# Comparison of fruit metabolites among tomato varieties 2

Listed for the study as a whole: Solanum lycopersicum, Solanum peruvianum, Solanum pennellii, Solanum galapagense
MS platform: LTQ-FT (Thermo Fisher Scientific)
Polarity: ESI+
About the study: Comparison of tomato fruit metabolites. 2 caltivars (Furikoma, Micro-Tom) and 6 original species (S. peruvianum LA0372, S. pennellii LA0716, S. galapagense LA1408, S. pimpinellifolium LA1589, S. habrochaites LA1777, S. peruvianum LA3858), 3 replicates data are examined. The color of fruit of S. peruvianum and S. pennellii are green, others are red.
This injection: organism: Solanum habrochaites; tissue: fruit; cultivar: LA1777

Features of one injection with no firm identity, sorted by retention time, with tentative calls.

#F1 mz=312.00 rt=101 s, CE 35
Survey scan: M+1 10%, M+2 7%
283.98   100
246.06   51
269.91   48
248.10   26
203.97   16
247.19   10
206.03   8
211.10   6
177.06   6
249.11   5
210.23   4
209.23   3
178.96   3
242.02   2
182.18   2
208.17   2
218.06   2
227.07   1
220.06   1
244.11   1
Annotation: Reads as inorganic or metal-containing ion. (p = 0.80)

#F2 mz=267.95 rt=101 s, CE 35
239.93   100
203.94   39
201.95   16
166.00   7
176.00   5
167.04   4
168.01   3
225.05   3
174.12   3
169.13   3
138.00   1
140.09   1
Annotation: Reads as inorganic or metal-containing ion. (p = 0.80)

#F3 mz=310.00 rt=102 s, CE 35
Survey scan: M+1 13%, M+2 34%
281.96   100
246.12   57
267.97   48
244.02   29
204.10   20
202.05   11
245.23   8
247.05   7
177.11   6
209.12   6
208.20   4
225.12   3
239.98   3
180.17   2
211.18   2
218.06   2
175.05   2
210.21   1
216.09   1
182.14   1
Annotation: Reads as inorganic or metal-containing ion. This scan alone may not settle the call. (p = 0.78)

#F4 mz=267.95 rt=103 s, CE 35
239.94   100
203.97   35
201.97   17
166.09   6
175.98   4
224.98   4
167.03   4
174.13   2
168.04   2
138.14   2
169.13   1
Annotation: Reads as inorganic or metal-containing ion. (p = 0.65)

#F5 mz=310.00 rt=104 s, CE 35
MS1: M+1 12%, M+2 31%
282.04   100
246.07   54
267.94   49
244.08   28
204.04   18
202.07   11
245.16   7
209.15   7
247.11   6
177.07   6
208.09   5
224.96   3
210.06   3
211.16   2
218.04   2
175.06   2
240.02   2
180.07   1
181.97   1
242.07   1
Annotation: Reads as inorganic or metal-containing ion. This scan alone may not settle the call. (p = 0.78)

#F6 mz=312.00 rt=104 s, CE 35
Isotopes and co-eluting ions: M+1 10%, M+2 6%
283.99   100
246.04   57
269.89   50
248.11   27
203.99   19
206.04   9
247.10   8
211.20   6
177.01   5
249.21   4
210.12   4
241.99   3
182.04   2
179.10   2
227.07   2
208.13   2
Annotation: Reads as inorganic or metal-containing ion. This scan alone may not settle the call. (p = 0.78)

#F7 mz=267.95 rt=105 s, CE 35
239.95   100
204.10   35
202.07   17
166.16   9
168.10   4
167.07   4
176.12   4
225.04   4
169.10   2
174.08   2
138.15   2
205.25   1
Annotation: Reads as inorganic or metal-containing ion. This scan alone may not settle the call. (p = 0.78)

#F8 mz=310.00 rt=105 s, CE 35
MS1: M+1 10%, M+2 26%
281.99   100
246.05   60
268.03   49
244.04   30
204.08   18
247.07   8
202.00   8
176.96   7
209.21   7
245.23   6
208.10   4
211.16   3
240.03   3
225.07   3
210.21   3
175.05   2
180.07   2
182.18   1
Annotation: Reads as inorganic or metal-containing ion. This scan alone may not settle the call. (p = 0.78)

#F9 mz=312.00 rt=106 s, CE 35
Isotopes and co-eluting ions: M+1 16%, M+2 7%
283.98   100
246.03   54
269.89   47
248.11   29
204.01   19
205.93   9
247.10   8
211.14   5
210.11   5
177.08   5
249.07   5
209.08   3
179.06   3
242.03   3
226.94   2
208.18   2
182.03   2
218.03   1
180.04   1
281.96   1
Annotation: Reads as inorganic or metal-containing ion. This scan alone may not settle the call. (p = 0.78)

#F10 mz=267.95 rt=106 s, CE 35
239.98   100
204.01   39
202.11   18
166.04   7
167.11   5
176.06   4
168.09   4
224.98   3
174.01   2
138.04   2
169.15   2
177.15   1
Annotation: Reads as inorganic or metal-containing ion. This scan alone may not settle the call. (p = 0.78)

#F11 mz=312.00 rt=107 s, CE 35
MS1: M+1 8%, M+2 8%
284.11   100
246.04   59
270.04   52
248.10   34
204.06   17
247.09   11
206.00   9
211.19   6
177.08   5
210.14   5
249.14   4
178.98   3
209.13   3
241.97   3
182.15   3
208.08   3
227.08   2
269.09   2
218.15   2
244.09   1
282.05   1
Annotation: Reads as inorganic or metal-containing ion. This scan alone may not settle the call. (p = 0.78)

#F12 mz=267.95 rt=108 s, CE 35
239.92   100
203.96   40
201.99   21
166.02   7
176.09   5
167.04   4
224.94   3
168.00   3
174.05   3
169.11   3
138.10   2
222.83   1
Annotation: Reads as inorganic or metal-containing ion. (p = 0.80)

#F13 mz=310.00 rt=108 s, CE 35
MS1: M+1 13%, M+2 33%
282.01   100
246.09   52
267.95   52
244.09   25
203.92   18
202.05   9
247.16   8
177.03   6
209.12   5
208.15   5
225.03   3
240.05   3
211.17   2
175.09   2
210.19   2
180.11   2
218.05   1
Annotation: Reads as inorganic or metal-containing ion. This scan alone may not settle the call. (p = 0.78)

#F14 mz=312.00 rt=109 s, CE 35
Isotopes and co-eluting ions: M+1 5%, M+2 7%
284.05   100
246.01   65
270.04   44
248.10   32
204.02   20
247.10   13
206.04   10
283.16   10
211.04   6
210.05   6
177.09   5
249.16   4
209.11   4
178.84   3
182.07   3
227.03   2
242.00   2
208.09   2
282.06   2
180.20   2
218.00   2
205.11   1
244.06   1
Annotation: Reads as inorganic or metal-containing ion. This scan alone may not settle the call. (p = 0.78)

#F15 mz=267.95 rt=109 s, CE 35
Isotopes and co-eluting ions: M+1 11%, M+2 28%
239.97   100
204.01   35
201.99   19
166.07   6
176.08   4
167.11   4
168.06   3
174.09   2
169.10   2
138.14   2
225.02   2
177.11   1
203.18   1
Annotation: Reads as inorganic or metal-containing ion. This scan alone may not settle the call. (p = 0.78)

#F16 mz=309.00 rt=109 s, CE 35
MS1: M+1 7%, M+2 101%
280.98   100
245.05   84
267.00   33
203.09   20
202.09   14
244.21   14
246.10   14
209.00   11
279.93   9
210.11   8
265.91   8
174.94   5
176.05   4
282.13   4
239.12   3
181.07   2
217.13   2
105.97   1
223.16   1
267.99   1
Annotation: Reads as siloxane background ion. This scan alone may not settle the call. (p = 0.93)

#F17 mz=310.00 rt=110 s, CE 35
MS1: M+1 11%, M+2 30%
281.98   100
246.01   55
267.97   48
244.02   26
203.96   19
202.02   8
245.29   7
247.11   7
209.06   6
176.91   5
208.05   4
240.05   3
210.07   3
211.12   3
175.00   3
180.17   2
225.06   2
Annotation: Reads as inorganic or metal-containing ion. This scan alone may not settle the call. (p = 0.78)

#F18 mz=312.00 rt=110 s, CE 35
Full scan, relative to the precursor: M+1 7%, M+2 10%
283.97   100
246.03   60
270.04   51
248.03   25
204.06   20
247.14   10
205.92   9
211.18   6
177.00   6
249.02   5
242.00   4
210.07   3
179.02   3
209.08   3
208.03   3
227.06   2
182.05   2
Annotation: Reads as inorganic or metal-containing ion. This scan alone may not settle the call. (p = 0.78)

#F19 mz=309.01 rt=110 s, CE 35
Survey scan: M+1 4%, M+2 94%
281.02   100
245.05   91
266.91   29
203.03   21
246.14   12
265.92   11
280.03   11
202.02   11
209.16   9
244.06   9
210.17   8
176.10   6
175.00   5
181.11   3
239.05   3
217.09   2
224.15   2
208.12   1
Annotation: Reads as siloxane background ion. This scan alone may not settle the call. (p = 0.93)
